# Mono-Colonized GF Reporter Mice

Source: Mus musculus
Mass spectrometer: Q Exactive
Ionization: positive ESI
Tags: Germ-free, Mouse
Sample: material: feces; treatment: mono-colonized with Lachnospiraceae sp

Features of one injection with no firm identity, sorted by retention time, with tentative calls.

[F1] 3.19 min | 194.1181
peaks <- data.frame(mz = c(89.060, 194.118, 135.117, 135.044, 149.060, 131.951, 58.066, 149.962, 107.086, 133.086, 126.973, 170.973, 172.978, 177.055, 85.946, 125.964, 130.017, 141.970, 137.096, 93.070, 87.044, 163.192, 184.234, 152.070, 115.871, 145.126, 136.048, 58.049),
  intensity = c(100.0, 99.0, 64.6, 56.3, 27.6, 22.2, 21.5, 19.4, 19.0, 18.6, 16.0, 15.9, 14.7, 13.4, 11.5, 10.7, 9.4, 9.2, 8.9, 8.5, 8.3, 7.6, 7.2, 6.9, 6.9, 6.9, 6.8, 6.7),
  ann = c(NA, "C11H16NO2+ precursor", "C10H15+", "C8H7O2+", "C9H9O2+", NA, "C3H8N+", NA, "C8H11+", NA, NA, NA, NA, NA, NA, NA, NA, NA, "C9H13O+", "C7H9+", "C4H7O2+", NA, NA, "C8H10NO2+", NA, NA, NA, NA))
Assignment: Tentative composition C11H16NO2+. This scan alone may not settle the call.

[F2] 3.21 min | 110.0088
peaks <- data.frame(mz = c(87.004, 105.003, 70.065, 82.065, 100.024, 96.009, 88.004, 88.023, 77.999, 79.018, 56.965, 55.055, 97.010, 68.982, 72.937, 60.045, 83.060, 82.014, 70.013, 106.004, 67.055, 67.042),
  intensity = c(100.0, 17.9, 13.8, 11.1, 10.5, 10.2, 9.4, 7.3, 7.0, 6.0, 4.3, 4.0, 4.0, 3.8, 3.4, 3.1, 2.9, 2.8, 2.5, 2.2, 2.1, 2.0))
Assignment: Likely magnesium adduct ion: MgC3H4NO2+.

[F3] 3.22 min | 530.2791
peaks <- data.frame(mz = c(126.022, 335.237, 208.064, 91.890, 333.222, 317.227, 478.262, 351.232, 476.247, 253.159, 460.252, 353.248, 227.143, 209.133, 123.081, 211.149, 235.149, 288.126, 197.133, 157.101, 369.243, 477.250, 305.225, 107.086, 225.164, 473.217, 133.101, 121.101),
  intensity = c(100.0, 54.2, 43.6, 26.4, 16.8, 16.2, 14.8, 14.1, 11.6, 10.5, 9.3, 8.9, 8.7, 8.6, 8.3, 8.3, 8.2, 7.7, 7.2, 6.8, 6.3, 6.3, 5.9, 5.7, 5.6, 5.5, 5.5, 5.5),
  ann = c("C2H8NO3S+", "C24H31O+", "C7H14NO4S+", NA, "C24H29O+", "C24H29+", NA, "C24H31O2+", "C26H38NO5S+", "C18H21O+", NA, "C24H33O2+", "C16H19O+", "C16H17+", "C8H11O+", "C16H19+", "C18H19+", "C13H22NO4S+", "C15H17+", "C12H13+", "C24H33O3+", NA, NA, "C8H11+", "C17H21+", NA, "C10H13+", "C9H13+"))
Assignment: Tentative composition C26H44NO8S+.

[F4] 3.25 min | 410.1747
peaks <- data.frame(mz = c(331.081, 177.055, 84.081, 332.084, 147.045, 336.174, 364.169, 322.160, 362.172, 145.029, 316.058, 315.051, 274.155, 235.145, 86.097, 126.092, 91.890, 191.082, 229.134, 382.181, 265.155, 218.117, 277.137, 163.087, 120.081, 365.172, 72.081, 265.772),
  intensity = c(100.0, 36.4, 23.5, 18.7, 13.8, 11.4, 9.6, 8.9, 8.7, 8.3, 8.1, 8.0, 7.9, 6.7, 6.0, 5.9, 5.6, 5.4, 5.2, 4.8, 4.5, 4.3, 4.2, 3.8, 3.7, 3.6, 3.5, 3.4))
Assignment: Ion formula C19H28N3O5S+; adduct and structure open. This scan alone may not settle the call.

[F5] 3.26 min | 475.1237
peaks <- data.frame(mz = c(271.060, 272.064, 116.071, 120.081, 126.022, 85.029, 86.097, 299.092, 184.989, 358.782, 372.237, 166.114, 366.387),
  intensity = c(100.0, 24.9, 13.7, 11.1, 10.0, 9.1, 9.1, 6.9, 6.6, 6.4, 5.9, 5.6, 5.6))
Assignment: By mass alone: 120.081 C8H10N+, 116.071 C5H10NO2+, 86.097 C5H12N+, 85.029 C4H5O2+.

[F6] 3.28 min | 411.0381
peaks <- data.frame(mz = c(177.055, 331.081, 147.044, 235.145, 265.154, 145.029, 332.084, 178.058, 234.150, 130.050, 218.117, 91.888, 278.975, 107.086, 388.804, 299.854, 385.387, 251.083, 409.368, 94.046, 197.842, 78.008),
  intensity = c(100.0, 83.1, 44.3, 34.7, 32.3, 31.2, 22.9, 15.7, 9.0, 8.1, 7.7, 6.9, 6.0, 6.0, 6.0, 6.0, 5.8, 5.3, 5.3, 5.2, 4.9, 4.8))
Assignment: Ranked ion formulas (unconfirmed): C17H15O10S+ (score 0.23, explains 44%). Mass differences fit SO3 to 331.081. By mass alone: 130.050 C5H8NO3+, 107.086 C8H11+.

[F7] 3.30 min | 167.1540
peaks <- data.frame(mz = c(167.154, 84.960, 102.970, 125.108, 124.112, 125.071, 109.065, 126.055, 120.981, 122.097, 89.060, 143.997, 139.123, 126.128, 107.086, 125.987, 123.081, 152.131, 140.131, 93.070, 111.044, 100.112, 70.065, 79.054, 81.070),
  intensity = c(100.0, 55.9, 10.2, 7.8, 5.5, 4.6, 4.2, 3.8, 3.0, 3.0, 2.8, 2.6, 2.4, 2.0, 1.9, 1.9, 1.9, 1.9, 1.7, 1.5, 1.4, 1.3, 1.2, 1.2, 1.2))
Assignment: Tentative composition C10H19N2+. The call may need more than this one scan.

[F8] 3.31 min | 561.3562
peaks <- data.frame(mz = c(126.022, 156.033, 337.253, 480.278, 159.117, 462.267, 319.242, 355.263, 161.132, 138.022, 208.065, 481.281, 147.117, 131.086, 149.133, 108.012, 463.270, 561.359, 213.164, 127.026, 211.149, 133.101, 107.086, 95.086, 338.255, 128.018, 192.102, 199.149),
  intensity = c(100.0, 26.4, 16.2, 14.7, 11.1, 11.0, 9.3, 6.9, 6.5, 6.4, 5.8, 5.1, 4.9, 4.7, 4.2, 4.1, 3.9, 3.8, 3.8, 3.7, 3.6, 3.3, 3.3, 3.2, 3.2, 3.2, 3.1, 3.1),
  ann = c("C2H8NO3S+", "C3H10NO4S+", "C16H37N2O3S+", "C26H42NO5S+", "C12H15+", "C26H40NO4S+", "C16H35N2O2S+", NA, "C12H17+", "C3H8NO3S+", "C7H14NO4S+", NA, "C11H15+", "C10H11+", "C11H17+", "C2H6NO2S+", NA, "C28H53N2O7S+ precursor", NA, NA, NA, NA, NA, NA, NA, NA, NA, NA))
Assignment: Likely formula C28H49NO7S ([M+NH4]+, ion C28H53N2O7S+). Likely class: Steroids and steroid derivatives. This scan alone may not settle the call.
Possible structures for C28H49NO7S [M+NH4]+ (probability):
- CCC1C(O)C2C3CCC(C(C)CCC(=O)NCCS(=O)(=O)O)C3(C)CC(O)C2C2(C)CCC(O)CC12 (0.15)
- CCOC1CC2CC(O)CCC2(C)C2CC(O)C3(C)C(C(C)CCC(=O)NCCS(=O)(=O)O)CCC3C12 (in silico) (0.04)
- CCOC1CCC2(C)C(C1)CC(O)C1C2CC(O)C2(C)C(C(C)CCC(=O)NCCS(=O)(=O)O)CCC12 (in silico) (0.04)
- not listed (0.77)

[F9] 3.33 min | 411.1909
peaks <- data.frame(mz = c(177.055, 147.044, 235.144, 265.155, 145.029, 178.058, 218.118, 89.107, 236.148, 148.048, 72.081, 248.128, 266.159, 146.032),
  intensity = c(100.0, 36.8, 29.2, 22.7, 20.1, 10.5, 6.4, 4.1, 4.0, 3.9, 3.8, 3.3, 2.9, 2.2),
  ann = c("C10H9O3+ feruloyl acylium", "C9H7O2+ coumaroyl acylium", "C13H19N2O2+ (piece *NCCCCNC(=O)C=Cc1ccc(O)cc1)", "C14H21N2O3+", "C9H5O2+", NA, "C13H16NO2+ (piece *CCCCNC(=O)C=Cc1ccc(O)cc1)", "C4H13N2+", NA, NA, NA, NA, NA, NA))
Assignment: [M+H]+ of C23H26N2O5, probably COc1cc(C=CC(=O)NCCCCNC(=O)C=Cc2ccc(O)cc2)ccc1O.
Possible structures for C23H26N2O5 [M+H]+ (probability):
- COc1cc(C=CC(=O)NCCCCNC(=O)C=Cc2ccc(O)cc2)ccc1O (0.72)
- Coumaroyl feruloylputrescine, COc1cc(C=CC(=O)N(CCCCN)C(=O)C=Cc2ccc(O)cc2)ccc1O (0.04)
- not listed (0.24)

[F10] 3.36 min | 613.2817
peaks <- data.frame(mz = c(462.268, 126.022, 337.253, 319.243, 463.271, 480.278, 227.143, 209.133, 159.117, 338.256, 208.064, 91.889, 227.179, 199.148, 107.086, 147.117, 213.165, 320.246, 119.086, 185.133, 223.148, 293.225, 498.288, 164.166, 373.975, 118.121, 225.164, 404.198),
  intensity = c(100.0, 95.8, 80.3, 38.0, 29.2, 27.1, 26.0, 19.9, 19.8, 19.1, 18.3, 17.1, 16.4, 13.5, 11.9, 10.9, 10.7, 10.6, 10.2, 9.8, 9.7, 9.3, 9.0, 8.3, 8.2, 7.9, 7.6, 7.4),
  ann = c(NA, "C2H8NO3S+", NA, NA, NA, NA, "C16H19O+", "C16H17+", "C12H15+", NA, "C7H14NO4S+", NA, "C17H23+", "C15H19+", "C8H11+", "C11H15+", "C16H21+", NA, "C9H11+", "C14H17+", NA, "C14H33N2O2S+", NA, NA, NA, NA, "C17H21+", NA))
Assignment: Ion formula C26H49N2O10S2+; adduct and structure open.

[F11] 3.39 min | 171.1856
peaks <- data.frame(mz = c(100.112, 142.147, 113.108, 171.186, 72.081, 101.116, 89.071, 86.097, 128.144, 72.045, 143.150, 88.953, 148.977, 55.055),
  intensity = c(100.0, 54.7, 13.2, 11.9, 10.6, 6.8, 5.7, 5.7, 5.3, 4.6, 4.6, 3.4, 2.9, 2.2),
  ann = c("C6H14N+", NA, "C6H13N2+", "C10H23N2+ precursor", "C4H10N+", NA, NA, "C5H12N+", "C8H18N+", NA, NA, NA, NA, NA))
Assignment: Likely formula C10H22N2 ([M+H]+, ion C10H23N2+).
Possible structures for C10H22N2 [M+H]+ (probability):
- N,N,N',N'-tetraethylethene-1,2-diamine, CCN(C=CN(CC)CC)CC (0.17)
- not listed (0.83)

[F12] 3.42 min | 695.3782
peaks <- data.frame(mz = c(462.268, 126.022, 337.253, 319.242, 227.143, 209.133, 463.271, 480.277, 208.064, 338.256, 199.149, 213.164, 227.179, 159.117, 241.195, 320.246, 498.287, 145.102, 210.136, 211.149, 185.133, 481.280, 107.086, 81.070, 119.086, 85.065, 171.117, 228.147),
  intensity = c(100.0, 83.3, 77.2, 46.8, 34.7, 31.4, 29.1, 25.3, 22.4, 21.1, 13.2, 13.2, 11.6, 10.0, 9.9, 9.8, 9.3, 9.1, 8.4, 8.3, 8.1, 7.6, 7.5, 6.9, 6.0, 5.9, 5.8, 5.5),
  ann = c(NA, "C2H8NO3S+", NA, NA, "C16H19O+", NA, NA, NA, "C7H14NO4S+", NA, "C15H19+", "C16H21+", "C17H23+", "C12H15+", "C18H25+", NA, NA, "C11H13+", NA, "C16H19+", "C14H17+", NA, "C8H11+", "C6H9+", "C9H11+", "C5H9O+", "C13H15+", NA))
Assignment: Ion formula C32H59N2O12S+; adduct and structure open.

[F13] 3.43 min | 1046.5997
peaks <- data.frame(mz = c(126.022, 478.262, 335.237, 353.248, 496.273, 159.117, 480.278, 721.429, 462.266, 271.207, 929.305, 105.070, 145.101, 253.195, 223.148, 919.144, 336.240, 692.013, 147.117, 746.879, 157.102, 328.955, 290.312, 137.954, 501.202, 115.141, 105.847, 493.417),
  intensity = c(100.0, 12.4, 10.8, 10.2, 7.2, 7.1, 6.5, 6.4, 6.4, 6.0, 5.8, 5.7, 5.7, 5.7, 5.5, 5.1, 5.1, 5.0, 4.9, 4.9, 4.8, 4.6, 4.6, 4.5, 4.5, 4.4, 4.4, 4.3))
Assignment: By mass alone: 159.117 C12H15+, 145.101 C11H13+, 105.070 C8H9+.

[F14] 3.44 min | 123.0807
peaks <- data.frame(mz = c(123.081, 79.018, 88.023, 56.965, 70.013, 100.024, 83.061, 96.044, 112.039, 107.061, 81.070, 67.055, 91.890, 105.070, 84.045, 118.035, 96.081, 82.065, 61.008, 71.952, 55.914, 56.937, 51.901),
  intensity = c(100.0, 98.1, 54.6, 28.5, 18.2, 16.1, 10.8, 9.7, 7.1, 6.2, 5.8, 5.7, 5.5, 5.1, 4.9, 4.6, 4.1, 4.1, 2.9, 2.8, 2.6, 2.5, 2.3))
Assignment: Likely formula C8H10O ([M+H]+, ion C8H11O+).

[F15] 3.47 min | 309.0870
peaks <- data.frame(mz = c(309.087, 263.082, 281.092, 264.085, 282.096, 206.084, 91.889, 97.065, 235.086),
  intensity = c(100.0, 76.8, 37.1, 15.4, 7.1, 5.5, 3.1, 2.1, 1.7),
  ann = c("C17H13N2O4+ precursor", "C16H11N2O2+", "C16H13N2O3+", NA, NA, NA, NA, NA, NA))
Assignment: [M+H]+ of C17H12N2O4, probably Flazin, O=C(O)c1cc2c([nH]c3ccccc32)c(-c2ccc(CO)o2)n1.
Possible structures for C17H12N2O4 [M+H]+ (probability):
- Flazin, O=C(O)c1cc2c([nH]c3ccccc32)c(-c2ccc(CO)o2)n1 (0.74)
- not listed (0.26)

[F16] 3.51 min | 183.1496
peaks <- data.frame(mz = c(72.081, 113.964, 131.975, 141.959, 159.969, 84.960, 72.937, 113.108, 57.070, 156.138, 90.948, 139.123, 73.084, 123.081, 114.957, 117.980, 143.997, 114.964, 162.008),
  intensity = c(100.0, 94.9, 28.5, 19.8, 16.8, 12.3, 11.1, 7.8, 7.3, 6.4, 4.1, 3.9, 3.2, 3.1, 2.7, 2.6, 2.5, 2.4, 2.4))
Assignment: Likely formula C10H18N2O ([M+H]+, ion C10H19N2O+). Some main peaks are unassigned, so the spectrum may be mixed.

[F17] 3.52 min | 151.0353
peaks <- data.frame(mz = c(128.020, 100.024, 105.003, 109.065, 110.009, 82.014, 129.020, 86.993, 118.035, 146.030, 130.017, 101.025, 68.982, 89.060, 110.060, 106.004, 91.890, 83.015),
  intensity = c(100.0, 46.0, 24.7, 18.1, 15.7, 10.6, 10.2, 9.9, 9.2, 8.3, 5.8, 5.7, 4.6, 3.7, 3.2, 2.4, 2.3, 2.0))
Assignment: Likely magnesium adduct ion: MgC5H7N2O2+.

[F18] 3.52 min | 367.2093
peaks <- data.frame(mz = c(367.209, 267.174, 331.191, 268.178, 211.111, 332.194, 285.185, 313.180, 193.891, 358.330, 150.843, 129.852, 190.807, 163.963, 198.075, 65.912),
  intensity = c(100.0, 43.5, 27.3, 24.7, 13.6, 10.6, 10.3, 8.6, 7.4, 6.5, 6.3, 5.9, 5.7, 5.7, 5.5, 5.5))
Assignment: Ion formula C18H32NaO6+; adduct and structure open. This scan alone may not settle the call.

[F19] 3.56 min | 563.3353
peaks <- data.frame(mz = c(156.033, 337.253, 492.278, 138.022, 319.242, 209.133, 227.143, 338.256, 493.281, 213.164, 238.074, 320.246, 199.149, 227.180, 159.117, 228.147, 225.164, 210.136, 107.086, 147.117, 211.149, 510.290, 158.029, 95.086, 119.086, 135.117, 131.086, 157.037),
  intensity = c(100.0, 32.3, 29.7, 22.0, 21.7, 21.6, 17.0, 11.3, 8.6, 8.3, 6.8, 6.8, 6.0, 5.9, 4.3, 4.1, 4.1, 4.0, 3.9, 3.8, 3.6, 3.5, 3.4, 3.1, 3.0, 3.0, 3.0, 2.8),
  ann = c("C3H10NO4S+", NA, "C27H42NO5S+", "C3H8NO3S+", NA, NA, "C16H19O+", NA, NA, "C16H21+", "C8H16NO5S+ (piece *C(C)CCC(=O)NC(CO)CS(=O)(=O)O)", NA, "C15H19+", "C17H23+", "C12H15+", NA, "C17H21+", NA, NA, NA, NA, NA, NA, NA, NA, NA, NA, NA))
Assignment: [M+NH4]+ of C27H47NO8S, probably CC(CCC(=O)NC(CO)CS(=O)(=O)O)C1CCC2C3C(O)CC4CC(O)CCC4(C)C3CC(O)C12C.
Possible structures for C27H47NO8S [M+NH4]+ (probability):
- CC(CCC(=O)NC(CO)CS(=O)(=O)O)C1CCC2C3C(O)CC4CC(O)CCC4(C)C3CC(O)C12C (0.70)
- not listed (0.30)
